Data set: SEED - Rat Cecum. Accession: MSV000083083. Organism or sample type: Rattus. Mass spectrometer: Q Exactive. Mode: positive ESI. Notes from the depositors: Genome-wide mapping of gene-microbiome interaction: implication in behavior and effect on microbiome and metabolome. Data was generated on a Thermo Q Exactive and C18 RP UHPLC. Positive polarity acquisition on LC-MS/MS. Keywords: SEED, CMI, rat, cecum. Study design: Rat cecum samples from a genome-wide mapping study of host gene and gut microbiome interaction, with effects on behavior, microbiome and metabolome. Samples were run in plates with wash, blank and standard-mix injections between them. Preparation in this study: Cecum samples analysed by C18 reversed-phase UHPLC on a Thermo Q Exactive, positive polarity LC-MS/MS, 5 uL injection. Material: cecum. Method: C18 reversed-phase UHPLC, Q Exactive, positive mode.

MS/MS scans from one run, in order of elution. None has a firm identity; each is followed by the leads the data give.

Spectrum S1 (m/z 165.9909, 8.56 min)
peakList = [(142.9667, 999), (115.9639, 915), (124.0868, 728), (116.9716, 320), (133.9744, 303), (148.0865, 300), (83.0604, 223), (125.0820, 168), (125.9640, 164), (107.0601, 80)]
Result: No confident match or formula.

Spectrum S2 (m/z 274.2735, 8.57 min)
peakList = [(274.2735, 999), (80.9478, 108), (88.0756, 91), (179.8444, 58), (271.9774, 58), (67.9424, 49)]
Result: Tentative composition C16H36NO2+.

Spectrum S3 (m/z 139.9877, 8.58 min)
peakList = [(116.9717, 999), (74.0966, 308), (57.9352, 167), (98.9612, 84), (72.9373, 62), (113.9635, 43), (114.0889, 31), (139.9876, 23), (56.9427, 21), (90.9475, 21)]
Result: Reads as inorganic or metal-containing ion.

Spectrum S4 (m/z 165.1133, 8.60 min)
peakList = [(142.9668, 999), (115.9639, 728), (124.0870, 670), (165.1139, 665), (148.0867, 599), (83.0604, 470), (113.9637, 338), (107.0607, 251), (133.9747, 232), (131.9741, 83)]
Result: Tentative composition C8H13N4+.

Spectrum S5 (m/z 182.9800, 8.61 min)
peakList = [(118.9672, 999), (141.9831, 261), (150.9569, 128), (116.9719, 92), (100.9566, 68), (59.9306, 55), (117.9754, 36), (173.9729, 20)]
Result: Reads as inorganic or metal-containing ion.

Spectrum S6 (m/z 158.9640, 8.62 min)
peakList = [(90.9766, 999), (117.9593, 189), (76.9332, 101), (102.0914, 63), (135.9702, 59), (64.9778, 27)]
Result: Reads as inorganic or metal-containing ion.

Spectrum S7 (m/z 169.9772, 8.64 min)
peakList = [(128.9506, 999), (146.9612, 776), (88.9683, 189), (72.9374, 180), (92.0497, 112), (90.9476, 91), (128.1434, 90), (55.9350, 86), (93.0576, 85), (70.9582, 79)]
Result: Reads as inorganic or metal-containing ion.

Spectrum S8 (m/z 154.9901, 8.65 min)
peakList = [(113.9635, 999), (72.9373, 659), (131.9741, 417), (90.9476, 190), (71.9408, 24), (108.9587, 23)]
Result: Reads as inorganic or metal-containing ion.

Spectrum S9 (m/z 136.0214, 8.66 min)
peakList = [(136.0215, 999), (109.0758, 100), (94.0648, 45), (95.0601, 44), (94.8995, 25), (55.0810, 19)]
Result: Tentative composition C7H6NS+.

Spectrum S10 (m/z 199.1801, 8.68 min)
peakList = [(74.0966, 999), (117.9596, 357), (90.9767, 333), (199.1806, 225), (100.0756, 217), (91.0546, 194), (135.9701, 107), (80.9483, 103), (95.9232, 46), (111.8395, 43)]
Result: Tentative composition C11H23N2O+.
Peak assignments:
  199.1806: C11H23N2O+ precursor
  100.0756: C5H10NO+ loss of C6H13N
  91.0546: C7H7+
  74.0966: C4H12N+
Candidates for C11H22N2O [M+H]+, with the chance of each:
  3-cyclohexyl-1,1-diethylurea, CCN(CC)C(=O)NC1CCCCC1 (0.49)
  not listed (0.51)

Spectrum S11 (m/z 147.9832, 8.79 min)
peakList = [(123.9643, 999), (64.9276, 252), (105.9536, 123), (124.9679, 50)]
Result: Reads as inorganic or metal-containing ion.

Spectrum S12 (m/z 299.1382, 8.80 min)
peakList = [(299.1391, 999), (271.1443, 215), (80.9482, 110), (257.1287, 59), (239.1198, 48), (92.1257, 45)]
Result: Tentative composition C17H19N2O3+.
Peak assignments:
  299.1391: C17H19N2O3+ precursor
  271.1443: C16H19N2O2+ loss of CO
  257.1287: C15H17N2O2+ loss of C2H2O
Candidates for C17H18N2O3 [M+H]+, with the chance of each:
  CC(=O)Nc1ccc(N=C2C(=O)C3CCCCC3C2=O)cc1 (0.07)
  CC(=O)C1CCc2c3c(n(C)c21)C(=O)C(N1CC1)=C(C)C3=O (0.04)
  CC(=O)N1CCC2(CC1)Cn1c(cc3ccccc31)C(=O)O2 (0.03)
  not listed (0.86)

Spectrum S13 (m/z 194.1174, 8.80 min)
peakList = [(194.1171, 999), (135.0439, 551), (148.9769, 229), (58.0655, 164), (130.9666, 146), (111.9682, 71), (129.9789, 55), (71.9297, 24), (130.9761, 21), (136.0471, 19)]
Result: Likely formula C11H16NO2 ([M]+, ion C11H16NO2+).
Peak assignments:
  194.1171: C11H16NO2+ precursor
  135.0439: C8H7O2+ loss of C3H9N
  58.0655: C3H8N+
Candidates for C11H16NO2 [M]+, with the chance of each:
  (4-carboxyphenyl)methyl-trimethylazanium, C[N+](C)(C)Cc1ccc(C(=O)O)cc1 (0.53)
  not listed (0.47)

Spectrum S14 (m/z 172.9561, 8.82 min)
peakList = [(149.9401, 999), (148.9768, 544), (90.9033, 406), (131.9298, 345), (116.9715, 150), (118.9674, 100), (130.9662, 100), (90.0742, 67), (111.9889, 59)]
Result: Reads as inorganic or metal-containing ion.

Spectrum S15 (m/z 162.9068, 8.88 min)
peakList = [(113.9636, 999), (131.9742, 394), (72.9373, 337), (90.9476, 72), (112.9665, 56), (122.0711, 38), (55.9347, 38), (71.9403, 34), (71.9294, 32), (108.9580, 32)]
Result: Reads as inorganic or metal-containing ion.

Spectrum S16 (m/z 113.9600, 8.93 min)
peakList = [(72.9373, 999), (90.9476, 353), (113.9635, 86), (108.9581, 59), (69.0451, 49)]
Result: Reads as inorganic or metal-containing ion.

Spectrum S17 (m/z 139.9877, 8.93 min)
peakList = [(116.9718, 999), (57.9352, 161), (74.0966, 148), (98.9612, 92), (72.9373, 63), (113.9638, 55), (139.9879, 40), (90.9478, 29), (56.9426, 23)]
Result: Reads as inorganic or metal-containing ion. This scan alone may not settle the call.

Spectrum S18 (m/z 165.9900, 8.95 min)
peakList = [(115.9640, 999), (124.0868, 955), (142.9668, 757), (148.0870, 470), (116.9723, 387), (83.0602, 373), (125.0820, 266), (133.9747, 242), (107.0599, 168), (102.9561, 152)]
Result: Reads as inorganic or metal-containing ion. This scan alone may not settle the call.

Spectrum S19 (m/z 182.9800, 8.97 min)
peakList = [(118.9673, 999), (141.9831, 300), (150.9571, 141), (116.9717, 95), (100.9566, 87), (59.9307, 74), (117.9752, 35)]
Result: Reads as inorganic or metal-containing ion.

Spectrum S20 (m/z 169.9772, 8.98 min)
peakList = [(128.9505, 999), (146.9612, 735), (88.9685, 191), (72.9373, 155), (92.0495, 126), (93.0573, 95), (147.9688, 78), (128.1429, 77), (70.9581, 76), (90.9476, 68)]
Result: Reads as inorganic or metal-containing ion.

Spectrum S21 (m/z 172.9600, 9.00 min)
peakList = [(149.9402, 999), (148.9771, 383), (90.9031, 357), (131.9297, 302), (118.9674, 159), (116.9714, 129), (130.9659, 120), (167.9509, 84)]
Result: Reads as inorganic or metal-containing ion.

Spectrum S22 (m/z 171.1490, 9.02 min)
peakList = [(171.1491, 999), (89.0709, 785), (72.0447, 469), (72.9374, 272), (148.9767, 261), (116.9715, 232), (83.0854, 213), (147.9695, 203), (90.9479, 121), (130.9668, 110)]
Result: Tentatively 3-Cyclohexyl-1,1-dimethylurea, CN(C)C(=O)NC1CCCCC1 (C9H18N2O, [M+H]+).
Peak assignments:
  171.1491: C9H19N2O+ precursor
  89.0709: C3H9N2O+ loss of C6H10
  83.0854: C6H11+ loss of C3H8N2O
  72.0447: C3H6NO+ loss of C6H13N
Candidates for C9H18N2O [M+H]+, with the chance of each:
  3-Cyclohexyl-1,1-dimethylurea, CN(C)C(=O)NC1CCCCC1 (0.58)
  not listed (0.42)

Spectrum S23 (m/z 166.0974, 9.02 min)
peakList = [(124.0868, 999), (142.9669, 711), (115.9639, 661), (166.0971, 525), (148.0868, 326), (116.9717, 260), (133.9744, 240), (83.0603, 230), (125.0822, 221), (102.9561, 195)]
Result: Likely formula C8H11N3O ([M+H]+, ion C8H12N3O+).

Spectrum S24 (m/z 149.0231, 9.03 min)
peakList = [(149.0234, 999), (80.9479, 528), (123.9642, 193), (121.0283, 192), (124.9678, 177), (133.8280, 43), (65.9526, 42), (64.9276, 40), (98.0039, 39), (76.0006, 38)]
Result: The ion is C8H5O3+.

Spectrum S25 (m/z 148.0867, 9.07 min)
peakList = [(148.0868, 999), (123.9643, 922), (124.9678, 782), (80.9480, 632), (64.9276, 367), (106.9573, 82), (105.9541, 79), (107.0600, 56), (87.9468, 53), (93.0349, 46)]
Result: Tentative composition C8H10N3+. Much of the strong signal is not assigned to this ion.

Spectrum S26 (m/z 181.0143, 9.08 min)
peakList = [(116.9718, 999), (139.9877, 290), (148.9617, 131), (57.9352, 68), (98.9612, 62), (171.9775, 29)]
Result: Reads as inorganic or metal-containing ion.

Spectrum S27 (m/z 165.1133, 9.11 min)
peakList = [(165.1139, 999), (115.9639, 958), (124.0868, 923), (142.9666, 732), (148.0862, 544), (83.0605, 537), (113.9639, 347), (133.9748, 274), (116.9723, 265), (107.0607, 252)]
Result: Tentative composition C8H13N4+.

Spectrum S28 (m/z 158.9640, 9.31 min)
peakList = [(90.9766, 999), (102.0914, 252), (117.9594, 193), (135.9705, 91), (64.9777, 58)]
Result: Reads as inorganic or metal-containing ion.

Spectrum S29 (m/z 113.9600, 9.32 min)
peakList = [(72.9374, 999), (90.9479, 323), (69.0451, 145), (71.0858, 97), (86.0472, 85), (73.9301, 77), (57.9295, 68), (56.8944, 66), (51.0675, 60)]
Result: Reads as inorganic or metal-containing ion.

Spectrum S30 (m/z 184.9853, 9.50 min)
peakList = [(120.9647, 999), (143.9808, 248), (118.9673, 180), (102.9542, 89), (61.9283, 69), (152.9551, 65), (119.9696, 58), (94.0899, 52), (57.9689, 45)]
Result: Reads as inorganic or metal-containing ion.

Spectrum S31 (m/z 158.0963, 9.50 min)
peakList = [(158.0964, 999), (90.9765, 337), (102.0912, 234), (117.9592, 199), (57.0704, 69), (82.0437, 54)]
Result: Reads as inorganic or metal-containing ion. This scan alone may not settle the call.

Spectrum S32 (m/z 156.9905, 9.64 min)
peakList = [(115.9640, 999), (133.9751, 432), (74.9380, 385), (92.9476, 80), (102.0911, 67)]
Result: Reads as inorganic or metal-containing ion.

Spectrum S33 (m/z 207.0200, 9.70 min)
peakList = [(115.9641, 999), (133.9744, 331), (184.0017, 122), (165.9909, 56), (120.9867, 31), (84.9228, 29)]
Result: Reads as inorganic or metal-containing ion. This scan alone may not settle the call.

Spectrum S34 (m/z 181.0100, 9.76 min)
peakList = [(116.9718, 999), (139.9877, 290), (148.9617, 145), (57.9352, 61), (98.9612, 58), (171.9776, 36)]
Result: Reads as inorganic or metal-containing ion.
